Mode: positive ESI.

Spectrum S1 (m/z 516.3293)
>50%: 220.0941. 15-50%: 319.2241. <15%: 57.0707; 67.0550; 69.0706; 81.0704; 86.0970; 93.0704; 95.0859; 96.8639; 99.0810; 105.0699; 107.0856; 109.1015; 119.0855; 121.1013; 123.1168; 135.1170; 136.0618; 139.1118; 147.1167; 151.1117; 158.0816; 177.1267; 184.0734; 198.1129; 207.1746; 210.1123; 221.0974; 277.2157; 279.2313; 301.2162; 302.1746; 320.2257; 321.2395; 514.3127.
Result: C28H47NNaO6+; most likely C28H47NO6 as [M+Na]+. No structure assigned. Estimated probability 0.77. Eluted at 330 s.
Peak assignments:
  81.0704: C6H9+
  95.0859: C7H11+
  105.0699: C8H9+
  220.0941: C10H15NNaO3+
  319.2241: C18H32NaO3+

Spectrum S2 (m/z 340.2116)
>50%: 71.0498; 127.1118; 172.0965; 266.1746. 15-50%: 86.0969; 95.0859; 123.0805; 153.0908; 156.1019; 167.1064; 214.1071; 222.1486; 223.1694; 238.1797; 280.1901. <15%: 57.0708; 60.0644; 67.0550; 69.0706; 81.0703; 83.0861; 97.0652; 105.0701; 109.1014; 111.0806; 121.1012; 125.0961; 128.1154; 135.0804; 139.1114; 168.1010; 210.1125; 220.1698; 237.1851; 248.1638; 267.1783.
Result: C18H30NO5+; most likely C18H29NO5 as [M+H]+. No structure assigned. Estimated probability 0.85. Eluted at 326 s.
Peak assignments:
  57.0708: C4H9+
  67.0550: C5H7+
  69.0706: C5H9+
  71.0498: C4H7O+
  81.0703: C6H9+
  83.0861: C6H11+
  86.0969: C5H12N+
  95.0859: C7H11+
  97.0652: C6H9O+
  105.0701: C8H9+
  109.1014: C8H13+
  111.0806: C7H11O+
  121.1012: C9H13+
  123.0805: C8H11O+
  125.0961: C8H13O+
  127.1118: C8H15O+
  135.0804: C9H11O+
  139.1114: C9H15O+
  153.0908: C9H13O2+
  156.1019: C8H14NO2+
  167.1064: C10H15O2+
  172.0965: C8H14NO3+
  210.1125: C11H16NO3+
  214.1071: C10H16NO4+
  220.1698: C14H22NO+
  222.1486: C13H20NO2+
  223.1694: C14H23O2+
  237.1851: C15H25O2+
  238.1797: C14H24NO2+
  266.1746: C15H24NO3+

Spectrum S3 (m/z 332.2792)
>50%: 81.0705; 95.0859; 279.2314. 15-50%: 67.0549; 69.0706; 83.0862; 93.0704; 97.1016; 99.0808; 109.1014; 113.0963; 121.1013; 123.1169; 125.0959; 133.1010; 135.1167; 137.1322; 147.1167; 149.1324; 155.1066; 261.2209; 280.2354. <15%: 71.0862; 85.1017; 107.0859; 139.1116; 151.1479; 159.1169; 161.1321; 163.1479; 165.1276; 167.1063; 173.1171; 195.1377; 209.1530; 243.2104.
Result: The ion is C18H38NO4+. Estimated probability 1.00. Eluted at 312 s.
Peak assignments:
  67.0549: C5H7+
  69.0706: C5H9+
  71.0862: C5H11+
  81.0705: C6H9+
  83.0862: C6H11+
  85.1017: C6H13+
  93.0704: C7H9+
  95.0859: C7H11+
  97.1016: C7H13+
  99.0808: C6H11O+
  107.0859: C8H11+
  109.1014: C8H13+
  113.0963: C7H13O+
  121.1013: C9H13+
  123.1169: C9H15+
  125.0959: C8H13O+
  133.1010: C10H13+
  135.1167: C10H15+
  137.1322: C10H17+
  139.1116: C9H15O+
  147.1167: C11H15+
  149.1324: C11H17+
  151.1479: C11H19+
  155.1066: C9H15O2+
  159.1169: C12H15+
  161.1321: C12H17+
  163.1479: C12H19+
  165.1276: C11H17O+
  167.1063: C10H15O2+
  173.1171: C9H17O3+
  243.2104: C18H27+
  261.2209: C18H29O+

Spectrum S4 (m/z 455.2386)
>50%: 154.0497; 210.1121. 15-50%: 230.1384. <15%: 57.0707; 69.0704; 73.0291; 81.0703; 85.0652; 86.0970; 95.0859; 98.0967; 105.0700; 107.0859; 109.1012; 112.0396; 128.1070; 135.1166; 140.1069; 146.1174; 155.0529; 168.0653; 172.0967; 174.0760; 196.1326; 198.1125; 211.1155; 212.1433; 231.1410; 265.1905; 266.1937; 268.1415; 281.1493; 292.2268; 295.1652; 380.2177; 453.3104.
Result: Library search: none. No confident formula. Small ions: 154.0497 C7H8NO3+, 86.0970 C5H12N+. Eluted at 317 s.

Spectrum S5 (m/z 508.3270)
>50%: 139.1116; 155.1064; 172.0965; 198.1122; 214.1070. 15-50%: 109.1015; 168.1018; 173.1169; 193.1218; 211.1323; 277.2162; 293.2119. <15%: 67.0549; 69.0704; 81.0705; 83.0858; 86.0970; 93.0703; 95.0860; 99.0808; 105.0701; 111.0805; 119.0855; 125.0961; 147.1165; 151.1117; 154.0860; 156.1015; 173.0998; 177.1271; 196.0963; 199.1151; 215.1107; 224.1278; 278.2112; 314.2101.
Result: Ion formula probably C28H46NO7+. Estimated probability 0.63. Eluted at 310 s.
Peak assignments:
  67.0549: C5H7+
  69.0704: C5H9+
  81.0705: C6H9+
  83.0858: C6H11+
  86.0970: C5H12N+
  93.0703: C7H9+
  95.0860: C7H11+
  99.0808: C6H11O+
  105.0701: C8H9+
  109.1015: C8H13+
  111.0805: C7H11O+
  119.0855: C9H11+
  125.0961: C8H13O+
  139.1116: C9H15O+
  147.1165: C11H15+
  151.1117: C10H15O+
  154.0860: C8H12NO2+
  155.1064: C9H15O2+
  156.1015: C8H14NO2+
  168.1018: C9H14NO2+
  172.0965: C8H14NO3+
  173.1169: C9H17O3+
  177.1271: C12H17O+
  193.1218: C12H17O2+
  196.0963: C10H14NO3+
  198.1122: C10H16NO3+
  214.1070: C10H16NO4+
  224.1278: C12H18NO3+
  277.2162: C18H29O2+
  278.2112: C17H28NO2+
  293.2119: C18H29O3+

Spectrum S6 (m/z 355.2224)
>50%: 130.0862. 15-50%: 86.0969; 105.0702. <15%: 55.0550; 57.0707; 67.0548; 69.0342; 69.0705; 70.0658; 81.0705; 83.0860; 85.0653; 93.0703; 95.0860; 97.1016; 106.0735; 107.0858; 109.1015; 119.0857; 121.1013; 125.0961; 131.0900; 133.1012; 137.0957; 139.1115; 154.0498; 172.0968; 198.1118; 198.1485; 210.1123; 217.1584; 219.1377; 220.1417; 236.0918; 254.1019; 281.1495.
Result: Ion formula probably C18H31N2O5+. Estimated probability 0.57. Eluted at 311 s.
Peak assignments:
  57.0707: C4H9+
  69.0342: C4H5O+
  70.0658: C4H8N+
  83.0860: C6H11+
  86.0969: C5H12N+
  105.0702: C8H9+
  109.1015: C8H13+
  125.0961: C8H13O+
  130.0862: C6H12NO2+
  133.1012: C10H13+
  198.1485: C11H20NO2+
  219.1377: C14H19O2+

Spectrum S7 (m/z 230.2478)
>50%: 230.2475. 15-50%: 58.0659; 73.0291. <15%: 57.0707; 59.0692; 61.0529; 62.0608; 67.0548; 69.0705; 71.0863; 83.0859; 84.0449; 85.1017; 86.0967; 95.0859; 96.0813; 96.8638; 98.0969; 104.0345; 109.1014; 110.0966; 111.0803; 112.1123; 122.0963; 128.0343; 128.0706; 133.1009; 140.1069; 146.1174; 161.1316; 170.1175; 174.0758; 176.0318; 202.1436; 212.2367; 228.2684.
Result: C14H32NO+; most likely C14H31NO as [M+H]+. No structure assigned. Estimated probability 0.85. Eluted at 309 s.
Peak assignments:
  57.0707: C4H9+
  58.0659: C3H8N+
  62.0608: C2H8NO+
  71.0863: C5H11+
  85.1017: C6H13+
  98.0969: C6H12N+
  112.1123: C7H14N+
  212.2367: C14H30N+
  230.2475: precursor

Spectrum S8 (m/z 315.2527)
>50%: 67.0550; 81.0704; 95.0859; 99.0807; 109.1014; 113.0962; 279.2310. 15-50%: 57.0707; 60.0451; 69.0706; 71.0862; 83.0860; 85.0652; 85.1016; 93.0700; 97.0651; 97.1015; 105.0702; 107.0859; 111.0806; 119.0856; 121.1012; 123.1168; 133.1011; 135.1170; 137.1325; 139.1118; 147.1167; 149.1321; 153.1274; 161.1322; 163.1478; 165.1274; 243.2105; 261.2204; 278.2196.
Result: C18H35O4+; most likely C18H34O4 as [M+H]+. No structure assigned. Likely class: Fatty Acyls. Estimated probability 0.92. Eluted at 317 s.
Peak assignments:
  57.0707: C4H9+
  67.0550: C5H7+
  69.0706: C5H9+
  71.0862: C5H11+
  81.0704: C6H9+
  83.0860: C6H11+
  85.0652: C5H9O+
  85.1016: C6H13+
  93.0700: C7H9+
  95.0859: C7H11+
  97.0651: C6H9O+
  97.1015: C7H13+
  99.0807: C6H11O+
  105.0702: C8H9+
  107.0859: C8H11+
  109.1014: C8H13+
  111.0806: C7H11O+
  113.0962: C7H13O+
  119.0856: C9H11+
  121.1012: C9H13+
  123.1168: C9H15+
  133.1011: C10H13+
  135.1170: C10H15+
  137.1325: C10H17+
  139.1118: C9H15O+
  147.1167: C11H15+
  149.1321: C11H17+
  153.1274: C10H17O+
  161.1322: C12H17+
  163.1478: C12H19+
  165.1274: C11H17O+
  243.2105: C18H27+

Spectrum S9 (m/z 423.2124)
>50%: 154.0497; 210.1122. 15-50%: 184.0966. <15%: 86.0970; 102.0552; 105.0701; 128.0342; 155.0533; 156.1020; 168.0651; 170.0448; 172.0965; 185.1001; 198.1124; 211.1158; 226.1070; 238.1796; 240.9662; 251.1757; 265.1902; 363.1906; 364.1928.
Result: Ion formula probably C21H31N2O7+. Estimated probability 0.51. Eluted at 308 s.
Peak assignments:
  128.0342: C5H6NO3+
  154.0497: C7H8NO3+
  168.0651: C8H10NO3+
  170.0448: C7H8NO4+
  184.0966: C9H14NO3+
  198.1124: C10H16NO3+
  210.1122: C11H16NO3+
  226.1070: C11H16NO4+

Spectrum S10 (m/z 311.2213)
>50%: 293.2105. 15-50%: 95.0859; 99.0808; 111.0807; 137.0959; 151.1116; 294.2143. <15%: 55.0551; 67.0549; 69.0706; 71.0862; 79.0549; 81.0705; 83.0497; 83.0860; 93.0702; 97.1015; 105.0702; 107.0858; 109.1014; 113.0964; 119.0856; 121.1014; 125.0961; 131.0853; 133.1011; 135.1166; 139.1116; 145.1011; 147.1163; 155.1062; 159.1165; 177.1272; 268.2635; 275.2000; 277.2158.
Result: The ion is C18H31O4+. Estimated probability 1.00. Eluted at 332 s.
Peak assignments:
  67.0549: C5H7+
  69.0706: C5H9+
  71.0862: C5H11+
  79.0549: C6H7+
  81.0705: C6H9+
  83.0497: C5H7O+
  83.0860: C6H11+
  93.0702: C7H9+
  95.0859: C7H11+
  97.1015: C7H13+
  99.0808: C6H11O+
  105.0702: C8H9+
  107.0858: C8H11+
  109.1014: C8H13+
  111.0807: C7H11O+
  113.0964: C7H13O+
  119.0856: C9H11+
  121.1014: C9H13+
  125.0961: C8H13O+
  131.0853: C10H11+
  133.1011: C10H13+
  137.0959: C9H13O+
  139.1116: C9H15O+
  151.1116: C10H15O+
  155.1062: C9H15O2+
  177.1272: C12H17O+

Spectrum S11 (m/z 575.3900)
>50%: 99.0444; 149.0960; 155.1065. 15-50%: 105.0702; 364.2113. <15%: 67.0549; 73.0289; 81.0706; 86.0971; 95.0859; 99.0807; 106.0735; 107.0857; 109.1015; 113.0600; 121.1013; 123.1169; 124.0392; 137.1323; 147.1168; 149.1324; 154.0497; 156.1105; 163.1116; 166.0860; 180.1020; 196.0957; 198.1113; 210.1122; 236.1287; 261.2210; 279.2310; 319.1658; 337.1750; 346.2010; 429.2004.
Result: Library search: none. No confident formula. Small ions: 155.1065 C9H15O2+, 154.0497 C7H8NO3+, 149.0960 C10H13O+, 113.0600 C6H9O2+, 105.0702 C8H9+, 99.0444 C5H7O2+, 95.0859 C7H11+. Eluted at 337 s.

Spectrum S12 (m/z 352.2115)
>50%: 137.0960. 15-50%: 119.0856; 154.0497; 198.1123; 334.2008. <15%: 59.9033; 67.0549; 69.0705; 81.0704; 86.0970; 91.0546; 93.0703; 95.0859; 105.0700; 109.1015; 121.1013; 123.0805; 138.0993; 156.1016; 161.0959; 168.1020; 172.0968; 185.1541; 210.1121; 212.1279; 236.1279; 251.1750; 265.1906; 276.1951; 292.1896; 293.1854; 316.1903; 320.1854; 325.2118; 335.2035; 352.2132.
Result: C19H30NO5+; most likely C19H29NO5 as [M+H]+. No structure assigned. Estimated probability 0.84. Eluted at 322 s.
Peak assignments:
  67.0549: C5H7+
  95.0859: C7H11+
  105.0700: C8H9+
  109.1015: C8H13+
  119.0856: C9H11+
  123.0805: C8H11O+
  137.0960: C9H13O+
  154.0497: C7H8NO3+
  198.1123: C10H16NO3+
  210.1121: C11H16NO3+
  212.1279: C11H18NO3+
  236.1279: C13H18NO3+
  352.2132: precursor

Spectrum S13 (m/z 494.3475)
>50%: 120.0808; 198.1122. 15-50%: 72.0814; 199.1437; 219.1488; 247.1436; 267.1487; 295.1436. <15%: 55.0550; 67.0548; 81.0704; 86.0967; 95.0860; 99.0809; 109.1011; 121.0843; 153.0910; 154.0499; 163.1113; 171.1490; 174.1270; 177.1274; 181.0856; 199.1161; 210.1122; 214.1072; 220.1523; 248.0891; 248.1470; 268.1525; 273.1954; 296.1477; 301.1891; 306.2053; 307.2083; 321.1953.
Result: C28H48NO6+; most likely C28H47NO6 as [M+H]+. No structure assigned. This ion alone may not settle the call. Estimated probability 0.76. Eluted at 321 s.
Peak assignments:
  72.0814: C4H10N+
  120.0808: C8H10N+
  198.1122: C10H16NO3+

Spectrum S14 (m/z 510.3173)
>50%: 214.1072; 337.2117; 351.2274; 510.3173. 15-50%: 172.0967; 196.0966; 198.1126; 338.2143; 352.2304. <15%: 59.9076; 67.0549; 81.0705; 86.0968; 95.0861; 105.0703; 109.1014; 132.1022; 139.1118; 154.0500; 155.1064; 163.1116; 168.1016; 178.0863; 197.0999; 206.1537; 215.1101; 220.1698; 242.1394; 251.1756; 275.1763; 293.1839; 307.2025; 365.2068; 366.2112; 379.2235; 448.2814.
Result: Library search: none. No confident formula. Small ions: 172.0967 C8H14NO3+, 139.1118 C9H15O+, 86.0968 C5H12N+. Eluted at 319 s.

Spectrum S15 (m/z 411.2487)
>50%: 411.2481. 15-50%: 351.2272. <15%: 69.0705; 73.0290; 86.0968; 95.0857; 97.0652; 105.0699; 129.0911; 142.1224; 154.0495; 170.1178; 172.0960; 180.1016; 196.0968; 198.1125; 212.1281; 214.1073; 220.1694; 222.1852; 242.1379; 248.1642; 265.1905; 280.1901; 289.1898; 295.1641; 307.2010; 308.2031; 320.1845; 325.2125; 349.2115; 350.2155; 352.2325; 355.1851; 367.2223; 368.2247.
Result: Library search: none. No confident formula. Small ions: 170.1178 C9H16NO2+, 129.0911 C7H13O2+, 105.0699 C8H9+, 95.0857 C7H11+, 86.0968 C5H12N+. Eluted at 321 s.

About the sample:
The study covers: Alternaria sp. CIGOM4, Penicillium echinulatum CONTIG4, Biatriospora sp. CIGOM2, Penicillium sp. CIGOM10
MS platform: Q Exactive Plus
Extract: methanol-chloroform 1:1, defatted with hexane
Material: fungal solid rice culture extract
Study: SELECTED DEEP SEA SEDIMENT FUNGI CIGOM 20211012
